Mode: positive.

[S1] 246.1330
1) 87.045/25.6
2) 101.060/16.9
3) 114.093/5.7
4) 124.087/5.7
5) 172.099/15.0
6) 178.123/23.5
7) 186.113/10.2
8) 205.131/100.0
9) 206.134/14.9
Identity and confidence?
C11H20NO5+; most likely C11H19NO5 as [M+H]+. No structure assigned. Likely class: Carboxylic acids and derivatives. Estimated probability 0.74. Observed at 3.0 min.
Fragment ions: 186.113: C9H16NO3+ loss of C2H4O2; 101.060: C5H9O2+

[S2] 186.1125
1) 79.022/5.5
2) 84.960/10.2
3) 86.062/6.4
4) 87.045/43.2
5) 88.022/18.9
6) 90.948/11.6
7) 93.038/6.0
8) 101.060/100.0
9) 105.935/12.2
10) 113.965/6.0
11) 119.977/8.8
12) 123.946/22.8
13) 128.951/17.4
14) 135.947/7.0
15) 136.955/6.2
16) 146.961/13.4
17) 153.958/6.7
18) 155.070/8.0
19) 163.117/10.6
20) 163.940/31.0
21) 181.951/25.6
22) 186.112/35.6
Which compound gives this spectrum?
Tentative composition C9H16NO3+. Observed at 3.0 min.

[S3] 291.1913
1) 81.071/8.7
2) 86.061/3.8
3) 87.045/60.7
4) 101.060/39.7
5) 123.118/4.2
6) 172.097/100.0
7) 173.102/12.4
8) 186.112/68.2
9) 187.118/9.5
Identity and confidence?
Low-mass fragments fit 101.060 C5H9O2+, 87.045 C4H7O2+. Observed at 3.0 min.

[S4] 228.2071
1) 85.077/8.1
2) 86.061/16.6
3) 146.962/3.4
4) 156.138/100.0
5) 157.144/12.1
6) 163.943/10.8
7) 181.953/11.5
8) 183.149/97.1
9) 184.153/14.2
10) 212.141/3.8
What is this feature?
Tentative composition C12H26N3O+. The call may need more than this one scan. Estimated probability 0.71. Observed at 3.0 min.
Fragment ions: 183.149: C10H19N2O+ loss of C2H7N; 156.138: C9H18NO+ loss of C3H8N2; 86.061: C4H8NO+

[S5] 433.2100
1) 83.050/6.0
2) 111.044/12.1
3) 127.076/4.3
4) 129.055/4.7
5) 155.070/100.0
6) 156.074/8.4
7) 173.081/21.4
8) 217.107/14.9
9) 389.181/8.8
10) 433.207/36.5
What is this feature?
Low-mass fragments fit 111.044 C6H7O2+, 83.050 C5H7O+. Observed at 3.0 min.

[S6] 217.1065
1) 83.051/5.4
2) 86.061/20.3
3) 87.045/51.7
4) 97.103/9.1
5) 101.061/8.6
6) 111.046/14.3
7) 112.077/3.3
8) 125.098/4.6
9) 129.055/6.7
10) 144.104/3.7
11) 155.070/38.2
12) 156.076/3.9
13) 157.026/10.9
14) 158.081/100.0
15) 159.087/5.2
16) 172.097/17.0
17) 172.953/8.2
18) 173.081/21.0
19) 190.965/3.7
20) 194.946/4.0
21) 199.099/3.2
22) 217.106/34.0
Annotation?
Composition C10H17O5+; not identified further. Possibly formed in the source. Some main peaks are unassigned, so the spectrum may be mixed. Observed at 3.0 min.

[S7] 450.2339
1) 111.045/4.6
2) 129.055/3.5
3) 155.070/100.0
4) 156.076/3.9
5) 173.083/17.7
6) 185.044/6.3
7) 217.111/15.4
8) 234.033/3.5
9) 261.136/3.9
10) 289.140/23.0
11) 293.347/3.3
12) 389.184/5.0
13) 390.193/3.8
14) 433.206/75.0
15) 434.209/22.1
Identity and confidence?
Likely 1,4,7,14,17,20-hexaoxacyclohexacosane-8,13,21,26-tetrone, O=C1CCCCC(=O)OCCOCCOC(=O)CCCCC(=O)OCCOCCO1 (C20H32O10, [M+NH4]+). Likely class: Carboxylic acids and derivatives. Estimated probability 0.72. Observed at 3.0 min.
Fragment ions: 217.111: C13H15NO2+•; 185.044: C8H9O5+; 173.083: C11H11NO+•; 155.070: C8H11O3+; 111.045: C6H7O2+
Candidates for C20H32O10 [M+NH4]+, with the chance of each: 1,4,7,14,17,20-hexaoxacyclohexacosane-8,13,21,26-tetrone, O=C1CCCCC(=O)OCCOCCOC(=O)CCCCC(=O)OCCOCCO1 0.72; something else 0.28

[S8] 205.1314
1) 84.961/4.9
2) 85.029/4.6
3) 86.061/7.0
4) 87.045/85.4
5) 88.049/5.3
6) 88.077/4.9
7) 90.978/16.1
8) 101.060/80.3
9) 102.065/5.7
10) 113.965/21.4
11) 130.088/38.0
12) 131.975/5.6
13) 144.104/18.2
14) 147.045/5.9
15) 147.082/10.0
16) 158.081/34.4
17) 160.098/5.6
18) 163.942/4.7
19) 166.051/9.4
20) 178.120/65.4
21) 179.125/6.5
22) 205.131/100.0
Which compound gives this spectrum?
Composition C10H18N2NaO+; not identified further. This scan alone may not settle the call. Some main peaks are unassigned, so the spectrum may be mixed. Observed at 3.0 min.

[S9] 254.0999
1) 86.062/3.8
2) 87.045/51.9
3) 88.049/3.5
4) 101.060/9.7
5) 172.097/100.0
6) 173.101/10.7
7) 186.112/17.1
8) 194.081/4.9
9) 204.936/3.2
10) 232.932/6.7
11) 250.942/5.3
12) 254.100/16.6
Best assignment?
[M+Na]+ of C10H17NO5; best candidate, uncertain: 2-[acetyl(2-acetyloxyethyl)amino]ethyl acetate, CC(=O)OCCN(CCOC(C)=O)C(C)=O. Likely class: Carboxylic acids and derivatives. Estimated probability 0.64. Observed at 3.0 min.
Fragment ions: 254.100: precursor; 194.081: C10H12NO3+ loss of H5NaO2; 186.112: C9H16NO3+ loss of CHNaO2; 172.097: C8H14NO3+ loss of C2H3NaO2; 101.060: C5H9O2+; 87.045: C4H7O2+
Candidates for C10H17NO5 [M+Na]+, with the chance of each: 2-[acetyl(2-acetyloxyethyl)amino]ethyl acetate, CC(=O)OCCN(CCOC(C)=O)C(C)=O 0.64; something else 0.36

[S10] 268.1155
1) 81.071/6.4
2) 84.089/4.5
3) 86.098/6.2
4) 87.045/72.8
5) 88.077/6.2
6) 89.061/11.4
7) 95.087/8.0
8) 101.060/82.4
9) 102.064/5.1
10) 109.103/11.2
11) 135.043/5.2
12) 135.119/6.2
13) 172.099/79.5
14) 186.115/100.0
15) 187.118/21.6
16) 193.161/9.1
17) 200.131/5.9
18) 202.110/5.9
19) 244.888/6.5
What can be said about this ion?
Tentative composition C11H19NNaO5+. Another ion of the same compound would help confirm this. Observed at 3.0 min.

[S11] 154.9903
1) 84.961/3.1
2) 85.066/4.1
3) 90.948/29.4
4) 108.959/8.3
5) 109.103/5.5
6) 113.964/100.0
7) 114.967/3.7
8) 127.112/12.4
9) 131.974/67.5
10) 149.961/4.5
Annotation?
Reads as inorganic or metal-containing ion. Estimated probability 0.80. Observed at 3.1 min.

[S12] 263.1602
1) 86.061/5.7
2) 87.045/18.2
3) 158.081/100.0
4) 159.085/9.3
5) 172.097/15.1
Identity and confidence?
Tentative composition C11H23N2O5+. Estimated probability 0.80. Observed at 3.1 min.
Fragment ions: 172.097: C8H14NO3+ loss of C3H9NO2; 158.081: C7H12NO3+; 87.045: C4H7O2+
Candidates, with the chance of each: NCCOCCOCCNC(=O)CCCC(=O)O as [M+H]+ 0.06; 2-(butanoylamino)-5-ethoxy-5-oxopentanoic acid, CCCC(=O)NC(CCC(=O)OCC)C(=O)O as [M+NH4]+ 0.06; something else 0.88

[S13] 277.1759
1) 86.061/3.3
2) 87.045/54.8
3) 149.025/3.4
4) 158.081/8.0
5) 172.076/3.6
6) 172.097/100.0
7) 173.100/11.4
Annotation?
Tentative composition C12H25N2O5+. Estimated probability 0.90. Observed at 3.1 min.
Fragment ions: 172.097: C8H14NO3+; 158.081: C7H12NO3+; 87.045: C4H7O2+

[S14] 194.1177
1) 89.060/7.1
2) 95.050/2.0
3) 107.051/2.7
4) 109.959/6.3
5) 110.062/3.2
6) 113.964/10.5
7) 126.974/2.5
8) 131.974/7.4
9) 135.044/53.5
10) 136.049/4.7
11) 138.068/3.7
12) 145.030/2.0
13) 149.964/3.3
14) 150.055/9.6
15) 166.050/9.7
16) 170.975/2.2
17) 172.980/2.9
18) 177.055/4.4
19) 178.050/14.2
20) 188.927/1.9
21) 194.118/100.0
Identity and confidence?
C11H16NO2+; most likely C11H15NO2 as [M+H]+. No structure assigned. Estimated probability 0.72. Observed at 3.1 min.
Fragment ions: 194.118: precursor; 150.055: C8H8NO2+ loss of C3H8; 135.044: C8H7O2+ loss of C3H9N

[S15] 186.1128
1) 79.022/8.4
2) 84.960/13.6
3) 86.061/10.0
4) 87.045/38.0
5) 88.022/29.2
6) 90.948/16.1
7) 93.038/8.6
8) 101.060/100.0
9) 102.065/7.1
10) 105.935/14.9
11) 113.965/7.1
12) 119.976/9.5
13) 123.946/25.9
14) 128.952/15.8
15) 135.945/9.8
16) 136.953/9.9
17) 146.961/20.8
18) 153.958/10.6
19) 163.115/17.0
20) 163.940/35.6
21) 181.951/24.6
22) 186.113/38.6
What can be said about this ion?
Tentative composition C9H16NO3+. Some main peaks are unassigned, so the spectrum may be mixed. Observed at 3.1 min.

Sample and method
Organism or sample type: Zea mays
Mass spectrometer: Q-Exactive
Method: Q-Exactive LC-MS/MS
Dataset: 3D-Maize I
Keywords: Maize, Metabolomics, LC-MS/MS
